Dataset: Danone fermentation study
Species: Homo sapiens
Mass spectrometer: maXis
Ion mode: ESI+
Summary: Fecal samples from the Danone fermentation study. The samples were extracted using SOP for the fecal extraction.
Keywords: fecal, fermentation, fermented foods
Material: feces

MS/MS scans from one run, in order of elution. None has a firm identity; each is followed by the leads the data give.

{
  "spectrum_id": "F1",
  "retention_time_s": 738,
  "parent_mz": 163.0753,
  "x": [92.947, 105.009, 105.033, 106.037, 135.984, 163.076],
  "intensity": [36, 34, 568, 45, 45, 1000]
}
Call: Ion C10H11O2+, likely [M+H]+ of C10H10O2; structure open.
Peak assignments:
m/z 163.076 C10H11O2+ (precursor)
m/z 105.033 C7H5O+
Ranked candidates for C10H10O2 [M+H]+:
0.33 Allyl benzoate, C=CCOC(=O)c1ccccc1
0.12 3-methyl-2,4-benzodioxepine, CC1OC=c2ccccc2=CO1
0.10 Benzoylacetone, CC(=O)CC(=O)c1ccccc1
0.45 other

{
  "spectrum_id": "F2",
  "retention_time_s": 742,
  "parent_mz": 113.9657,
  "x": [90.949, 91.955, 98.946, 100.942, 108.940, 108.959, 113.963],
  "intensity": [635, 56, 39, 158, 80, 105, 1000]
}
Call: Probably not a sample metabolite as such: iron adduct ion, FeC2H4NO+.

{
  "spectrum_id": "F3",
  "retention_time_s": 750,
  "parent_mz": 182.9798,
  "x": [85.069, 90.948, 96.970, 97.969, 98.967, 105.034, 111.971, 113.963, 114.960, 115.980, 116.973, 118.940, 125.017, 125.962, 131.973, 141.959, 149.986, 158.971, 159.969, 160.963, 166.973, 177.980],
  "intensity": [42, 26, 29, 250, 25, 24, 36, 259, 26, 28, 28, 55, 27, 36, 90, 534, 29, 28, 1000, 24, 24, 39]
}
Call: Reads as inorganic or metal-containing ion.

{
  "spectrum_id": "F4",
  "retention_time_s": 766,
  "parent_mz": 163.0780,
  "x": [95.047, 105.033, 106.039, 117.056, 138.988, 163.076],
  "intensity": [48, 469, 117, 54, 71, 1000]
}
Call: Ion C10H11O2+, likely [M+H]+ of C10H10O2; structure open.
Peak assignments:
m/z 163.076 C10H11O2+ (precursor)
m/z 105.033 C7H5O+
Ranked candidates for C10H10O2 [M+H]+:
0.21 Benzoylacetone, CC(=O)CC(=O)c1ccccc1
0.13 Allyl benzoate, C=CCOC(=O)c1ccccc1
0.10 1-(7-methoxycyclohepta-1,3,4,6-tetraen-1-yl)ethanone, COC1=CC=C=CC=C1C(C)=O
0.05 1-ethyl-3-phenyl-2,4-dioxabicyclo[1.1.0]butane, CCC12OC1(c1ccccc1)O2
0.04 1-hexa-1,3,5-triynoxybutan-2-ol, C#CC#CC#COCC(O)CC
0.47 other

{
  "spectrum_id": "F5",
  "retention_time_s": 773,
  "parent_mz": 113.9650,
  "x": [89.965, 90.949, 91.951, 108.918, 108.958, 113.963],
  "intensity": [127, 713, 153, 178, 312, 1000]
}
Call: Reads as inorganic or metal-containing ion.

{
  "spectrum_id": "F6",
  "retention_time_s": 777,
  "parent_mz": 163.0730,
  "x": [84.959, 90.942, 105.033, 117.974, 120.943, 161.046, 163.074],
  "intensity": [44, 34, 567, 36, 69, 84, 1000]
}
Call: Best ion formula, uncertain: C8H12NaO2+. This scan alone may not settle the call.
